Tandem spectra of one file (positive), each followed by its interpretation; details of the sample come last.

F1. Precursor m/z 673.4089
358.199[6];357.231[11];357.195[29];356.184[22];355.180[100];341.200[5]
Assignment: Best ion formula, uncertain: C40H58NaO7+. Another ion of the same compound would help confirm this. Some main peaks are unassigned, so the spectrum may be mixed. Elutes at 4.8 min.

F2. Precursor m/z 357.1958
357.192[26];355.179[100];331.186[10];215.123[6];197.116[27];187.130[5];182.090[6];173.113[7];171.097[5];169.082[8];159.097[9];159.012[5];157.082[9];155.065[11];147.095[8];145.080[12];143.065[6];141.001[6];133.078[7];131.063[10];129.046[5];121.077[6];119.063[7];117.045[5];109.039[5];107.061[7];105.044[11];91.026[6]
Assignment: By mass alone: 117.045 C7H5N2+, 109.039 C5H5N2O+, 107.061 C6H7N2+, 105.044 C6H5N2+. Elutes at 4.8 min.

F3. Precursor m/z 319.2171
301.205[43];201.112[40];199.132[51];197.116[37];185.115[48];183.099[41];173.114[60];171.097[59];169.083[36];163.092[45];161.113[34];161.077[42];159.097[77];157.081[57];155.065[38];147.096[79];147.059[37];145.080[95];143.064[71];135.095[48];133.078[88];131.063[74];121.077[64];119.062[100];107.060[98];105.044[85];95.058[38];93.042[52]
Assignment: Losses from the precursor: H2O to 301.205. By mass alone: 107.060 C6H7N2+, 105.044 C6H5N2+. Elutes at 5.0 min.

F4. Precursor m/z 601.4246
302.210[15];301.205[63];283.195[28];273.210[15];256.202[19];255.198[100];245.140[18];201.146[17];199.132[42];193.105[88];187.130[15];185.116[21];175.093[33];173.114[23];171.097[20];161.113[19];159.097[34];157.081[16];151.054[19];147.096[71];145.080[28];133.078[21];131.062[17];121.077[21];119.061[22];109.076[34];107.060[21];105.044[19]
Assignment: By mass alone: 109.076 C6H9N2+, 107.060 C6H7N2+, 105.044 C6H5N2+. Elutes at 4.9 min.

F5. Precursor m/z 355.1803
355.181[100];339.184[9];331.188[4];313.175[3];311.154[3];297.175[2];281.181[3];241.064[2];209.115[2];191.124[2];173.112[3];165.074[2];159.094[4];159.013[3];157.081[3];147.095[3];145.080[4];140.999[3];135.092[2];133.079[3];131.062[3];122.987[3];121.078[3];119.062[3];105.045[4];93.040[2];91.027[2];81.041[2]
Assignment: By mass alone: 135.092 C8H11N2+, 105.045 C6H5N2+. Elutes at 4.8 min.

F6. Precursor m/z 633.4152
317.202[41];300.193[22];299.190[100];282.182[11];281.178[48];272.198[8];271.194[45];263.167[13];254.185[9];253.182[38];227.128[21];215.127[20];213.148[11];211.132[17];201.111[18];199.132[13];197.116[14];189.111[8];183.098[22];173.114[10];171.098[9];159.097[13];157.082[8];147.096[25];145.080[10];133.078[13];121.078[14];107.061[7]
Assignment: Composition C40H57O6+; not identified further. Another ion of the same compound would help confirm this. Some main peaks are unassigned, so the spectrum may be mixed. Elutes at 4.5 min.

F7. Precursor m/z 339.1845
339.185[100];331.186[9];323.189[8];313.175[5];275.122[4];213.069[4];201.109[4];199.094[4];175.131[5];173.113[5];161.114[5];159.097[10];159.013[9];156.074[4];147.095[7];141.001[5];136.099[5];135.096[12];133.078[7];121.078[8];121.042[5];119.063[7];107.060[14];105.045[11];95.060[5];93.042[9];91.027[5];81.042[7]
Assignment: By mass alone: 107.060 C6H7N2+, 105.045 C6H5N2+, 95.060 C5H7N2+. Elutes at 4.8 min.

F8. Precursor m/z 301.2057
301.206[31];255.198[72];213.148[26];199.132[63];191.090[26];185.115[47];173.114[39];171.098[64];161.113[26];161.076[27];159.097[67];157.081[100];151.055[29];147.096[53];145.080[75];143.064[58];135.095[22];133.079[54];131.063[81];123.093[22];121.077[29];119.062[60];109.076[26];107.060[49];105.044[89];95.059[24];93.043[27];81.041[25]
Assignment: By mass alone: 109.076 C6H9N2+. Elutes at 4.8 min.

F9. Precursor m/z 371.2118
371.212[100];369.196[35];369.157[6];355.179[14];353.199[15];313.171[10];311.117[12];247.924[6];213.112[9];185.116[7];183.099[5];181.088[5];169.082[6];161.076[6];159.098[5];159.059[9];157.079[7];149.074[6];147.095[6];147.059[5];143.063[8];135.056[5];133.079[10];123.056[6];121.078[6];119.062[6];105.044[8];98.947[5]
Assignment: Candidate ion formulas, none certain: C17H31N4O3S+, score 0.19. Losses from the precursor: H2O to 353.199. By mass alone: 105.044 C6H5N2+. Elutes at 4.3 min.

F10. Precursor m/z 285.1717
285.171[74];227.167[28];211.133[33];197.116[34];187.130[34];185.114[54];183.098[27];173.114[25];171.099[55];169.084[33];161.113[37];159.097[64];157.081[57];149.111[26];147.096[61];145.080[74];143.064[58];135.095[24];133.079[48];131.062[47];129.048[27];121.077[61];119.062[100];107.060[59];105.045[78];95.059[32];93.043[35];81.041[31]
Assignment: By mass alone: 107.060 C6H7N2+, 105.045 C6H5N2+. Elutes at 4.4 min.

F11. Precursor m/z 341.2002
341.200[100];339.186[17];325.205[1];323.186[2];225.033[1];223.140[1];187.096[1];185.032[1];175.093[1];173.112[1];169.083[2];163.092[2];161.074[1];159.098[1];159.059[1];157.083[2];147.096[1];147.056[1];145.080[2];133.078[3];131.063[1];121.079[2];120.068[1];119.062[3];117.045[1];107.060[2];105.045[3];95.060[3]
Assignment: By mass alone: 117.045 C7H5N2+, 107.060 C6H7N2+, 105.045 C6H5N2+, 95.060 C5H7N2+. Elutes at 4.8 min.

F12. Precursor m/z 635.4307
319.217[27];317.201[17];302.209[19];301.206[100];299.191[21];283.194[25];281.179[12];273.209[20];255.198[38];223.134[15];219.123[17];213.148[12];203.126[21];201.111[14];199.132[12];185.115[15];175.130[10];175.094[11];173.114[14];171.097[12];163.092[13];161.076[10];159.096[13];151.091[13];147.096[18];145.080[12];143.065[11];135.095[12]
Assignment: Unknown. Elutes at 4.8 min.

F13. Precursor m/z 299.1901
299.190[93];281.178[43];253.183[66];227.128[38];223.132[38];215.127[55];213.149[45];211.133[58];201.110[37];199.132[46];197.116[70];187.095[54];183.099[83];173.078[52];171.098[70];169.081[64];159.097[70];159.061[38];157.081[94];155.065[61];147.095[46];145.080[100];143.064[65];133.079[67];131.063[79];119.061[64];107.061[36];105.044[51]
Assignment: Losses from the precursor: H2O to 281.178, CH2O2 to 253.183. By mass alone: 107.061 C6H7N2+. Elutes at 4.5 min.

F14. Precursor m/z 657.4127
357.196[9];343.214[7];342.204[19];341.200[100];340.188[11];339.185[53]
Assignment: Candidate ion formulas, none certain: C37H57N2O8+, score 0.22. Elutes at 4.8 min.

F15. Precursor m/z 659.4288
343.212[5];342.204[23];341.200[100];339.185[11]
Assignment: Best ion formula, uncertain: C40H60NaO6+. Another ion of the same compound would help confirm this. Some main peaks are unassigned, so the spectrum may be mixed. Elutes at 4.8 min.

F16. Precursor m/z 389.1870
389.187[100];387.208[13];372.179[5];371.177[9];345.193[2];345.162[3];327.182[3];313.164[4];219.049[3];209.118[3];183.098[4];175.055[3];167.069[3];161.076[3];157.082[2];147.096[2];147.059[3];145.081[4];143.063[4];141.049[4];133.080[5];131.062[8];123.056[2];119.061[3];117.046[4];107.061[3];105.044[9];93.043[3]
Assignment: Losses from the precursor: H2O to 371.177. By mass alone: 123.056 C6H7N2O+, 105.044 C6H5N2+. Elutes at 4.6 min.

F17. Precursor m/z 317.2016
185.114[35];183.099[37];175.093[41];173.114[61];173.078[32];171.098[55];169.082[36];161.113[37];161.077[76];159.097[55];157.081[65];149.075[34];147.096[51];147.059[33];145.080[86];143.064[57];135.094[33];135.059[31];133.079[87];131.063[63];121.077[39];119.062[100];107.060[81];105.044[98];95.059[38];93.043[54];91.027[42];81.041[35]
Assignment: By mass alone: 107.060 C6H7N2+, 105.044 C6H5N2+. Elutes at 4.8 min.

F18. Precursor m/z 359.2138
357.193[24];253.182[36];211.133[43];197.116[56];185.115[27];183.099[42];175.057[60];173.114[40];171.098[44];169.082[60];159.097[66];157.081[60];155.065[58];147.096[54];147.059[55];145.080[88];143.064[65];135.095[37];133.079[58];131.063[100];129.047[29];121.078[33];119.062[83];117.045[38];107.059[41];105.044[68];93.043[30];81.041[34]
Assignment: By mass alone: 105.044 C6H5N2+. Elutes at 4.6 min.

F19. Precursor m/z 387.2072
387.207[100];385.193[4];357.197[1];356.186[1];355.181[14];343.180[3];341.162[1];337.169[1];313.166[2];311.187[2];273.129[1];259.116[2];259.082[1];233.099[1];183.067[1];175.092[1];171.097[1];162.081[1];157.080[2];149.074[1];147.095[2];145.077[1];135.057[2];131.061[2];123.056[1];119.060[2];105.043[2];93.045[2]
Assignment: Losses from the precursor: CH4O to 355.181. By mass alone: 131.061 C8H7N2+, 119.060 C7H7N2+, 93.045 C5H5N2+. Elutes at 4.3 min.

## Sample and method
Organism: Sarcophyton glaucum
Instrument: maXis
Strain: S. glaucum clade F
Method: C18 reverse phase, ESI positive, maXis
Latitude and longitude as deposited: 7.18 N, 134.36 E
Setting: Wonder Channel
Extract: dichloromethane-methanol (1:1)
Material: soft coral crude extract
Project: Sarcophyton coral samples from Palau
Keywords: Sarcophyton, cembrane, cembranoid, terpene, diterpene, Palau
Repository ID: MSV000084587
